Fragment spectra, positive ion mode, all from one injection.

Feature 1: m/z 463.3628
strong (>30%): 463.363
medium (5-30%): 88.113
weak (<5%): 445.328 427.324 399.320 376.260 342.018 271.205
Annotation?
Small ions: 88.113 C5H14N+. Tentative formulas, best first: C26H47N4O3+ (score 0.28, explains 74%). Retention 36 s.

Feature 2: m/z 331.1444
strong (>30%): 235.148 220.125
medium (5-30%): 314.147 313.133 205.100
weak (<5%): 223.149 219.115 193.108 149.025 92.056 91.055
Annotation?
Tentative formulas, best first: C18H20FN2O3+ (score 0.70, explains 75%). The first would be C18H19FN2O3 as [M+H]+. If C18H20FN2O3+: fragment formulas: 313.133 C18H18FN2O2+, 235.148 C15H20FO+, 205.100 C16H13+. Retention 112 s.

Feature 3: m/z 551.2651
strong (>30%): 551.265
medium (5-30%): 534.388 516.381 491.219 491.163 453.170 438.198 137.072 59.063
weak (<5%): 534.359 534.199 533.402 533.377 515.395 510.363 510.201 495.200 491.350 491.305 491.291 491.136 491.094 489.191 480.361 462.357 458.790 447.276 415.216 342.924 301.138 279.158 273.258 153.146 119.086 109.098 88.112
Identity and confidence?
Small ions: 119.086 C9H11+, 88.112 C5H14N+. Retention 58 s.

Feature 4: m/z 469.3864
strong (>30%): 469.388 [C28H53O5+ precursor] 433.366 [C28H49O3+ loss of 2 H2O] 415.357 [C28H47O2+ loss of 3 H2O]
medium (5-30%): 451.378 [C28H51O4+ loss of H2O] 397.344 [C28H45O+ loss of H8O4] 367.360 349.349 [C24H45O+] 291.233 284.178 283.178
weak (<5%): 452.365 409.370 405.366 391.365 389.343 [C26H45O2+ loss of C2H8O3] 349.168 345.279 331.330 331.256 327.273 327.255 317.320 309.240 299.235 281.241 271.237 261.220 245.224 223.203 167.141 161.132 149.133 135.118 133.102 85.029 81.071
Annotation?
Likely formula C28H52O5 ([M+H]+, ion C28H53O5+). Confidence 0.85. Retention 92 s.

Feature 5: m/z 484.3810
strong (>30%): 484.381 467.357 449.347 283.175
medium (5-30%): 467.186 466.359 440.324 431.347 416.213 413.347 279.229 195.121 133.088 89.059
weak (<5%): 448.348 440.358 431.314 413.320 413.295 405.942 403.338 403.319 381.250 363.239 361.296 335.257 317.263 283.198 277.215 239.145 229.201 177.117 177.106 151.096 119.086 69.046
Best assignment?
Precursor loses NH3 to 467.357, H2O + NH3 to 449.347. Small ions: 119.086 C9H11+, 89.059 C4H9O2+. Possible markers: 89.059 (polyethylene glycol unit). Retention 41 s.

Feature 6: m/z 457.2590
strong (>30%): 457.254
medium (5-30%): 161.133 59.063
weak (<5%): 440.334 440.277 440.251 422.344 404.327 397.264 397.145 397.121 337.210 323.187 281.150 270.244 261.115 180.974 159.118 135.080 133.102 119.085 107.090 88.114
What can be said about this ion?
Small ions: 161.133 C12H17+, 159.118 C12H15+, 133.102 C10H13+, 119.085 C9H11+. Retention 56 s.

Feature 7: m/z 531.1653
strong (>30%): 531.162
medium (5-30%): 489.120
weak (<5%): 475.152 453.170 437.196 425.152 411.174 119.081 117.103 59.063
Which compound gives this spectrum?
Precursor loses C3H6 to 489.120. Small ions: 119.081 C4H11N2O2+. Retention 49 s.

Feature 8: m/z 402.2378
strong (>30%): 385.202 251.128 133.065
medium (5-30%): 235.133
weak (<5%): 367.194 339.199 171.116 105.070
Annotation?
Tentative formulas, best first: C22H32N3O4+ (score 0.28, explains 84%). Retention 56 s.

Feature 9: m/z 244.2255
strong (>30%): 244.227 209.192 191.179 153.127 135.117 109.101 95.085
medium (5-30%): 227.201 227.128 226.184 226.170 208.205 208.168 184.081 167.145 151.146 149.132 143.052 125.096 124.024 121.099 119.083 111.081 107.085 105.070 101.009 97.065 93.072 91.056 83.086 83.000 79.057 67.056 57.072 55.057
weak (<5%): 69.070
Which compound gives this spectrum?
Tentative formulas, best first: C14H30NO2+ (score 0.22, explains 44%). Retention 50 s.

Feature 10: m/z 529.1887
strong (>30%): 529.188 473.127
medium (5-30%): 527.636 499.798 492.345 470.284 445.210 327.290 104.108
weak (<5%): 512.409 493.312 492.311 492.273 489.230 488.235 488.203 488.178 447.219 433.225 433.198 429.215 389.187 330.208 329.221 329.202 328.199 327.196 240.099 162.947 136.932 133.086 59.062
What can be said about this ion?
Precursor loses C4H8 to 473.127. Small ions: 104.108 C5H14NO+. Possible markers: 104.108 (choline). Retention 115 s.

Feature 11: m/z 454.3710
strong (>30%): 454.374 [C23H52NO7+ precursor] 437.347 [C23H49O7+ loss of NH3] 283.177 [C12H27O7+]
medium (5-30%): 133.086 [C6H13O3+] 89.061
weak (<5%): 437.425 437.300 436.353 419.354 419.336 419.323 418.381 413.245 307.149 287.165 239.141 195.117 177.116 177.108 95.085
Which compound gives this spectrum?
Tentatively CCCCCCCCCCCOCCOCCOCCOCCOCCOCCO or a related isomer (C23H48O7, [M+NH4]+). Likely class: Organooxygen compounds. Confidence 0.50. Retention 81 s.
Candidates for C23H48O7 [M+NH4]+, with the chance of each: CCCCCCCCCCCOCCOCCOCCOCCOCCOCCO 0.39 | CCCCCCCCCC(C)OCCOCCOCCOCCOCCOCCO (in silico) 0.03 | something else 0.58

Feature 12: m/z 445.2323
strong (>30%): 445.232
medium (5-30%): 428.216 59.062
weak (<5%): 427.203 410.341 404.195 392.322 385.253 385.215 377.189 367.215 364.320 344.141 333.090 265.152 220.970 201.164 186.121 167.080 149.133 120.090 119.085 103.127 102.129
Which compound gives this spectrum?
Small ions: 119.085 C9H11+, 102.129 C6H16N+. Retention 59 s.

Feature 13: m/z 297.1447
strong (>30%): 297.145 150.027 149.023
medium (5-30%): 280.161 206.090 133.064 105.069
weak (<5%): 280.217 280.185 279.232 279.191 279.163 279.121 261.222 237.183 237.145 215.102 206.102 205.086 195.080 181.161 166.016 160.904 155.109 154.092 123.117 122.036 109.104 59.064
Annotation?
Small ions: 105.069 C8H9+. Tentative formulas, best first: C14H21N2O5+ (score 0.13, explains 58%). Retention 33 s.

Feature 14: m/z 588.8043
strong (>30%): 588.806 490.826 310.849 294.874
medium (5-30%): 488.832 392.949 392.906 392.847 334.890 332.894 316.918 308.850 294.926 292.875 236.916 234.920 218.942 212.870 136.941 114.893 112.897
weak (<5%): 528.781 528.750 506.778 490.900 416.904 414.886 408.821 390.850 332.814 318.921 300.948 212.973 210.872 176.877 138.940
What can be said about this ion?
Likely inorganic or metal-containing ion. Confidence 0.80. Retention 26 s.

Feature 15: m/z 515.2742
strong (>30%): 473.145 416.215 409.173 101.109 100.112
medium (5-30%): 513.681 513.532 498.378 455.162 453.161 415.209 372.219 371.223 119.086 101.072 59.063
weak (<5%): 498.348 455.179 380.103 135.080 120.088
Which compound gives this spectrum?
Small ions: 119.086 C9H11+, 101.072 C4H9N2O+, 100.112 C6H14N+. Retention 49 s.

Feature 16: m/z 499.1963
strong (>30%): 499.195 [C22H38NaO7P2+ precursor]
medium (5-30%): 457.150 [C19H32NaO7P2+ loss of C3H6]
weak (<5%): 497.592 481.359 481.331 439.189 439.148 393.184 250.982 186.075 184.075 123.123 119.084 104.109 59.066
Which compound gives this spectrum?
Ion formula probably C22H38NaO7P2+. This ion alone may not settle the call. Confidence 0.68. Retention 108 s.

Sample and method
Organism: Homo sapiens
Method: reversed-phase LC-MS positive mode QTOF
Material: plasma
Neuropathy: present
Clinical group: normoglycemic
Dataset: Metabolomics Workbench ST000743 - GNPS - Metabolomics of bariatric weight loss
